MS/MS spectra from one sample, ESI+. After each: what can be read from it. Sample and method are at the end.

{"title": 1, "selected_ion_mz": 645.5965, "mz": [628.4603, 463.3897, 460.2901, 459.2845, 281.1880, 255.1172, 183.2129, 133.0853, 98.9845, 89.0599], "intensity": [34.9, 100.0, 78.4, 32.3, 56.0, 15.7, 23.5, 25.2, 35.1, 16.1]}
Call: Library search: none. No confident formula. Small ions: 89.0599 C4H9O2+. It comes off at 9.2 min.

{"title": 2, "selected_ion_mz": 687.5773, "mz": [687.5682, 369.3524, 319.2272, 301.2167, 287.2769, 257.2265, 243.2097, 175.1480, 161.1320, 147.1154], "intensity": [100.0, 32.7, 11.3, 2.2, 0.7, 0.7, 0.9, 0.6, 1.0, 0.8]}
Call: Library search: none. Ranked ion formulas (unconfirmed): C40H79O8+ 0.78. If right, neutral C40H78O8, [M+H]+. Assuming C40H79O8+: main product ions: 369.3524 C27H45+, 319.2272 C20H31O3+, 301.2167 C20H29O2+. It comes off at 9.3 min.

{"title": 3, "selected_ion_mz": 635.5420, "mz": [635.5394, 617.5349, 591.5516, 493.4803, 369.3502, 249.1841, 243.2081, 189.1664, 147.1161, 135.1166], "intensity": [93.1, 11.3, 6.9, 11.3, 100.0, 16.0, 4.1, 6.8, 6.0, 4.0], "annotation": ["C43H71O3+ (precursor)", "", "C42H71O+", "C36H61+", "C27H45+", "C16H25O2+", "", "", "C11H15+", ""]}
Call: [M+H]+ of C43H70O3; a weak lead is CCCCc1ccc(CCCCCCCC(=O)OC2CCC3(C)C(=CCC4C3CCC3(C)C(C(C)CCCC(C)C)CCC43)C2)o1 or something close to it. Likely class: Steroids and steroid derivatives. Estimated probability 0.51. It comes off at 9.7 min.
Structure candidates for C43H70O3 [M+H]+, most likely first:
- CCCCCc1oc(CCCCC(=O)OC2CCC3(C)C(=CCC4C3CCC3(C)C(C(C)CCCC(C)C)CCC43)C2)c(C)c1C: 8%
- CCCCc1ccc(CCCCCCCC(=O)OC2CCC3(C)C(=CCC4C3CCC3(C)C(C(C)CCCC(C)C)CCC43)C2)o1: 7%
- CCCCCc1ccc(CCCCCCC(=O)OC2CCC3(C)C(=CCC4C3CCC3(C)C(C(C)CCCC(C)C)CCC43)C2)o1: 7%
- CCCCCCc1ccc(CCCCCC(=O)OC2CCC3(C)C(=CCC4C3CCC3(C)C(C(C)CCCC(C)C)CCC43)C2)o1: 6%
- CCCCCCc1cc(C)c(CCCCC(=O)OC2CCC3(C)C(=CCC4C3CCC3(C)C(C(C)CCCC(C)C)CCC43)C2)o1 (in silico): 3%
- none of these: 69%

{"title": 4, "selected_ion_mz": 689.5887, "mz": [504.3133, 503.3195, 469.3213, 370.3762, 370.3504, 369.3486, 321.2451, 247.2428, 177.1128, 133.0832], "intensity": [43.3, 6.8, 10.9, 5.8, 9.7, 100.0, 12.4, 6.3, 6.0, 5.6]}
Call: Ion formula probably C47H77O3+. Another ion of the same compound would help confirm this. It comes off at 9.8 min.

{"title": 5, "selected_ion_mz": 1049.9006, "mz": [1049.9025, 1046.3685, 1031.9155, 1031.8876, 967.7118, 936.5593, 769.6616, 669.4924, 661.4905, 184.0739], "intensity": [100.0, 1.0, 1.8, 1.1, 1.9, 1.6, 1.8, 1.3, 1.2, 10.5], "annotation": ["C63H122N2O7P+ (precursor)", "", "", "C63H120N2O6P+", "", "", "", "C37H70N2O6P+", "C35H70N2O7P+", "C5H15NO4P+"]}
Call: Ion formula probably C63H122N2O7P+. It comes off at 9.9 min.

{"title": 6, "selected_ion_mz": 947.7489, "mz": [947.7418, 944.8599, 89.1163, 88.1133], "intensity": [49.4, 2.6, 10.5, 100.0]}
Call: Composition C59H104KO6+; not identified further. Another ion of the same compound would help confirm this. It comes off at 10.5 min.

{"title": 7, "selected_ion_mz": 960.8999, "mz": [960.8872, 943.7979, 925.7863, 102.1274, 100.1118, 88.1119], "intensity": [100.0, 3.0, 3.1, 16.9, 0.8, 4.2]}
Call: Ion formula probably C61H118NO6+. Likely class: Glycerolipids. Estimated probability 0.83. It comes off at 10.6 min.

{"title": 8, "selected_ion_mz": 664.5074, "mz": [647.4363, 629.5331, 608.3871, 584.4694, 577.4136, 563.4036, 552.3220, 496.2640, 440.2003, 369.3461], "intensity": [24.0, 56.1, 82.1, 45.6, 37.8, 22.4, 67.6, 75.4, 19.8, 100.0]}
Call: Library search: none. No confident formula. It comes off at 10.7 min.

{"title": 9, "selected_ion_mz": 879.8530, "mz": [862.8033, 608.5748, 606.5561, 605.5521, 580.5392, 579.5359, 578.5243, 577.5201, 552.5082, 551.5038], "intensity": [3.7, 6.5, 98.4, 44.1, 90.6, 43.3, 100.0, 52.3, 4.4, 2.9], "annotation": ["", "", "", "", "", "C37H71O4+", "", "", "", ""]}
Call: Ion formula probably C55H111N2O5+. Another ion of the same compound would help confirm this. Estimated probability 0.79. It comes off at 10.8 min.

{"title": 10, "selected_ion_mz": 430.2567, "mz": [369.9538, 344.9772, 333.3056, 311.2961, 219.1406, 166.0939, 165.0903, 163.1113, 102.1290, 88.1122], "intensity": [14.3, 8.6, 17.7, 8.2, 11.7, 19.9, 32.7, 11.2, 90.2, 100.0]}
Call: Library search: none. No confident formula. Small ions: 102.1290 C6H16N+, 88.1122 C5H14N+. It comes off at 11.4 min.

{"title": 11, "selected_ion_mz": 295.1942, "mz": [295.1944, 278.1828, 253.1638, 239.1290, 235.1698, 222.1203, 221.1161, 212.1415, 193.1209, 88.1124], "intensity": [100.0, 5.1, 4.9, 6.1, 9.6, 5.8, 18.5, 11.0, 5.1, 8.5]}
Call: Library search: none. No confident formula. Small ions: 88.1124 C5H14N+. It comes off at 12.7 min.

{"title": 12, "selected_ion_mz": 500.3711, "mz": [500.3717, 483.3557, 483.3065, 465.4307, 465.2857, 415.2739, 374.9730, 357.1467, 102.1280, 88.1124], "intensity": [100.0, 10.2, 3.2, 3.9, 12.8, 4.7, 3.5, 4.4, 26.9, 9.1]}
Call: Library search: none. No confident formula. Small ions: 102.1280 C6H16N+, 88.1124 C5H14N+. It comes off at 12.8 min.

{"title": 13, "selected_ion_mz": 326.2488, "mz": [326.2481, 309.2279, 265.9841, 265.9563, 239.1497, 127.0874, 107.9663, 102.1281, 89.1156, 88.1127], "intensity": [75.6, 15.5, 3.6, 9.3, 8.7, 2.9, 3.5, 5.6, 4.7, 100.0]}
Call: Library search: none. Ranked ion formulas (unconfirmed): C22H32NO+ 0.46. Small ions: 102.1281 C6H16N+, 88.1127 C5H14N+. It comes off at 13.0 min.

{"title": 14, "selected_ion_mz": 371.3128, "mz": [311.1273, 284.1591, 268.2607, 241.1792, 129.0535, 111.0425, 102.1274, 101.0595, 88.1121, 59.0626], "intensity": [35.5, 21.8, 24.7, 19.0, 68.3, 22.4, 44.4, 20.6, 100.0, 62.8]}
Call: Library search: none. No confident formula. Small ions: 102.1274 C6H16N+, 88.1121 C5H14N+. It comes off at 13.3 min.

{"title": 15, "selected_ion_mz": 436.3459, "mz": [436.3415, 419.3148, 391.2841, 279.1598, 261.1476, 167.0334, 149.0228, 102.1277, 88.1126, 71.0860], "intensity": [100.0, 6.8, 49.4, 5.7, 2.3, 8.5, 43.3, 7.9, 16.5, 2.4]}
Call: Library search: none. No confident formula. Small ions: 102.1277 C6H16N+, 88.1126 C5H14N+. It comes off at 13.9 min.

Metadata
Sample origin: Rattus norvegicus
Sex: Male
Method: RP LC-QTOF
Treatment: untrained control
Strain: high capacity runner (HCR)
Material: plasma
Time: 4 week of age
Study: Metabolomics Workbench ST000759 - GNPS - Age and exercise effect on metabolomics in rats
Tags: Metabolomics Workbench, ST000759, MS analysis
